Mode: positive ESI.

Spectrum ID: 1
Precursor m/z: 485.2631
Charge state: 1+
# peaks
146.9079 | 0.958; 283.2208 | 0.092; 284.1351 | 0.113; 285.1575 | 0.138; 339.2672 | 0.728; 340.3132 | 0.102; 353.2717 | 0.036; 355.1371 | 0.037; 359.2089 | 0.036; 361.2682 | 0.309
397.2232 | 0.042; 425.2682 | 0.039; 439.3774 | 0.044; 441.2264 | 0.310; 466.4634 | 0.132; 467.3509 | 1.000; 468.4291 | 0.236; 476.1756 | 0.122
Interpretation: The ion is C23H43NaO7P+. This scan alone may not settle the call. RT = 7.8 min

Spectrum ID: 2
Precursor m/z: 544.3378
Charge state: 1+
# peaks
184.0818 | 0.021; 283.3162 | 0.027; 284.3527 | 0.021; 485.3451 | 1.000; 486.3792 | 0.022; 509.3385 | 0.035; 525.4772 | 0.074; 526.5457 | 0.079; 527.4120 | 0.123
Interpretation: Ion formula probably C26H52NNaO7P+. This scan alone may not settle the call. RT = 8.1 min

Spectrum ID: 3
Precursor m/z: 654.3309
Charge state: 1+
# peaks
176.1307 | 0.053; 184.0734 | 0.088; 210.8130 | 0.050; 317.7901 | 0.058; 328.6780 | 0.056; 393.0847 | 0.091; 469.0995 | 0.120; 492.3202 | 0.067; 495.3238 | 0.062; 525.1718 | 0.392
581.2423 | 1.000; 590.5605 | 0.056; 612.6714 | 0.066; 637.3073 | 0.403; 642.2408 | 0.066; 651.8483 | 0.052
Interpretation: Ion C33H54NO8P2+, likely [M+NH4]+ of C33H50O8P2; structure open. This scan alone may not settle the call. (p = 0.75). RT = 8.0 min.
Peak assignments: 184.0734 C5H15NO4P+; 393.0847 C15H23O8P2+; 495.3238 C28H48O5P+ (C5H6NO3P lost); 581.2423 C29H43O8P2+ (C4H11N lost); 637.3073 C33H51O8P2+ (NH3 lost)
Chance of each structure for C33H50O8P2 [M+NH4]+: CC(C)(C)c1ccc(OP2(=O)OCC3(CO2)COP(=O)(Oc2ccc(C(C)(C)C)cc2C(C)(C)C)OC3)c(C(C)(C)C)c1: 0.28; something else: 0.72

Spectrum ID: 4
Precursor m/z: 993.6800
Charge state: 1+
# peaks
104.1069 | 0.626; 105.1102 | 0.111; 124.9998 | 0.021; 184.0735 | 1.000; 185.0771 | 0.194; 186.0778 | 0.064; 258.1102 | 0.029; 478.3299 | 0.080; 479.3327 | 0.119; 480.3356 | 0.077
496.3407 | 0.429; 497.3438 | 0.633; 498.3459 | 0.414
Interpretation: Ion formula probably C48H101N2O14P2+. What was isolated is the M+2 isotope of that ion. (p = 0.60). RT = 7.5 min

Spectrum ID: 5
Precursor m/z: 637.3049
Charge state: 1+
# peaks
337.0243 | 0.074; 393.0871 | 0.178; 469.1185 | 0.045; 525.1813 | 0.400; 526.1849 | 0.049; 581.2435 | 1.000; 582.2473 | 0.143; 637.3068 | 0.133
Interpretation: Ion formula probably C33H51O8P2+. (p = 0.58). RT = 7.8 min.
Peak assignments: 337.0243 C11H15O8P2+; 393.0871 C15H23O8P2+; 469.1185 C21H27O8P2+ (C12H24 lost); 525.1813 C25H35O8P2+ (C8H16 lost); 581.2435 C29H43O8P2+ (C4H8 lost); 637.3068 precursor
Chance of each structure for C33H50O8P2 [M+H]+: CC(C)(C)c1ccc(OP2(=O)OCC3(CO2)COP(=O)(Oc2ccc(C(C)(C)C)cc2C(C)(C)C)OC3)c(C(C)(C)C)c1: 0.47; something else: 0.53

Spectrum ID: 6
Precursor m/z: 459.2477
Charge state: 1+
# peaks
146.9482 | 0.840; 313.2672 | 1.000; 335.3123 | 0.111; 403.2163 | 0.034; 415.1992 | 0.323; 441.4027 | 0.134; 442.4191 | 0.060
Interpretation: Ion formula probably C21H41NaO7P+. This scan alone may not settle the call. RT = 7.6 min

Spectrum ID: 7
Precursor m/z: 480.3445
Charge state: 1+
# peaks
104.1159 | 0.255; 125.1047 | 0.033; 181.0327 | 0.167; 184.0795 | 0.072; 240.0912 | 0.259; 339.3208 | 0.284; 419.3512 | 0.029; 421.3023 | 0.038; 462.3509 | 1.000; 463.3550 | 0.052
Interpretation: Ion formula probably C24H51NO6P+. Much of the strong signal is not assigned to this ion. RT = 8.2 min

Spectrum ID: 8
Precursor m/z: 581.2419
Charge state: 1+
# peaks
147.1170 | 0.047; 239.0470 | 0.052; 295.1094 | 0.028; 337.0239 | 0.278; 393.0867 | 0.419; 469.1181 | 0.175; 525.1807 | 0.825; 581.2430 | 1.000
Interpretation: Mass differences fit C4H8 to 525.1807. Small ions: 147.1170 C11H15+. Candidate ion formulas, none certain: C29H43O8P2+ (score 0.27, explains 100%). RT = 7.9 min

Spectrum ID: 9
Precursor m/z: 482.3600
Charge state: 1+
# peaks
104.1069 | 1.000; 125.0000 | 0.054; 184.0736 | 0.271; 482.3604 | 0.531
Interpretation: Probably LPC O-16:0, C24H52NO6P, as [M+H]+. (p = 0.84). RT = 8.2 min.
Peak assignments: 104.1069 C5H14NO+; 125.0000 C2H6O4P+; 184.0736 C5H15NO4P+; 482.3604 precursor

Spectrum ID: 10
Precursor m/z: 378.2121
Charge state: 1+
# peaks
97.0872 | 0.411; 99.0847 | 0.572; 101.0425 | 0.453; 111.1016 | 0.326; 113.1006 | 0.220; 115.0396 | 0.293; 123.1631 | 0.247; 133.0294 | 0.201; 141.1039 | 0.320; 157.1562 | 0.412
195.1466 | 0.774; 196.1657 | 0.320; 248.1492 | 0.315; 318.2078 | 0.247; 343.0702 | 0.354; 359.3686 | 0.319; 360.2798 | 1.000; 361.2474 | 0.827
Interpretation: Ion formula probably C17H32NO8+. This scan alone may not settle the call. Much of the strong signal is not assigned to this ion. RT = 8.1 min

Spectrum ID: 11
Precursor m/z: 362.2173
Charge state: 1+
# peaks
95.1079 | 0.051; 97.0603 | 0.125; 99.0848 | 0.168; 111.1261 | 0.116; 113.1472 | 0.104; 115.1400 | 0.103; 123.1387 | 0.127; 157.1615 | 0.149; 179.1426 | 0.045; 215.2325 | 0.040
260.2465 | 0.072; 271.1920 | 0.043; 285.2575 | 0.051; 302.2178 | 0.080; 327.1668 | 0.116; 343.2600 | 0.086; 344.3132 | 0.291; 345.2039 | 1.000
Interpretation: The ion is C17H32NO7+. This scan alone may not settle the call. Much of the strong signal is not assigned to this ion. RT = 8.1 min

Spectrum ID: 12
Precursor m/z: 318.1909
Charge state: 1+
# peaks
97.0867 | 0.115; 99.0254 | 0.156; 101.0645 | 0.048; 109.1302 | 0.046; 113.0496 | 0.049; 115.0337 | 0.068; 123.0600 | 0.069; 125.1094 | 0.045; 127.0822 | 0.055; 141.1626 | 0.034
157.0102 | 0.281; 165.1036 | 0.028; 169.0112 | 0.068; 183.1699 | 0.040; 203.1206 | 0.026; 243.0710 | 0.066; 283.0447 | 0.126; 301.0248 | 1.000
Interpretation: The ion is C15H28NO6+. This scan alone may not settle the call. Much of the strong signal is not assigned to this ion. RT = 8.4 min

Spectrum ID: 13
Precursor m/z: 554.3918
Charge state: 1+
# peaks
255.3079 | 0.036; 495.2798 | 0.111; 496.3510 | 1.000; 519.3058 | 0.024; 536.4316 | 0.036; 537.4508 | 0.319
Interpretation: Ion formula probably C26H57N3O7P+. This scan alone may not settle the call. (p = 0.71). RT = 7.7 min.
Peak assignments: 496.3510 C23H51N3O6P+ (C3H6O lost)

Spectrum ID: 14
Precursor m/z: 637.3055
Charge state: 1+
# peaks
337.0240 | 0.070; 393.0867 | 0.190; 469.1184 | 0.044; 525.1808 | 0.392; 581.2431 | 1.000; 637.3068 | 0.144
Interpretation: Ion formula probably C33H51O8P2+. Another ion of the same compound would help confirm this. (p = 0.67). RT = 8.3 min.
Peak assignments: 337.0240 C11H15O8P2+; 393.0867 C15H23O8P2+; 469.1184 C21H27O8P2+ (C12H24 lost); 525.1808 C25H35O8P2+ (C8H16 lost); 581.2431 C29H43O8P2+ (C4H8 lost); 637.3068 precursor

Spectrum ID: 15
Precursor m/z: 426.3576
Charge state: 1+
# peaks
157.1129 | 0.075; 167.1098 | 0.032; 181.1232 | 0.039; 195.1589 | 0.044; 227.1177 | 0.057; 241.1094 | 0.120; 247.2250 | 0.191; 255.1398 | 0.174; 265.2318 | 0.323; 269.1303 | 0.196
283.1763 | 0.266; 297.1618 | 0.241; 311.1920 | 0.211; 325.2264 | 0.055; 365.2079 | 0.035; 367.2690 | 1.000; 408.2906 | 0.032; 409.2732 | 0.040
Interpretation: Ion formula probably C25H48NO4+. This scan alone may not settle the call. RT = 7.5 min

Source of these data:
Mass spectrometer: LTQ Velos ETD
Study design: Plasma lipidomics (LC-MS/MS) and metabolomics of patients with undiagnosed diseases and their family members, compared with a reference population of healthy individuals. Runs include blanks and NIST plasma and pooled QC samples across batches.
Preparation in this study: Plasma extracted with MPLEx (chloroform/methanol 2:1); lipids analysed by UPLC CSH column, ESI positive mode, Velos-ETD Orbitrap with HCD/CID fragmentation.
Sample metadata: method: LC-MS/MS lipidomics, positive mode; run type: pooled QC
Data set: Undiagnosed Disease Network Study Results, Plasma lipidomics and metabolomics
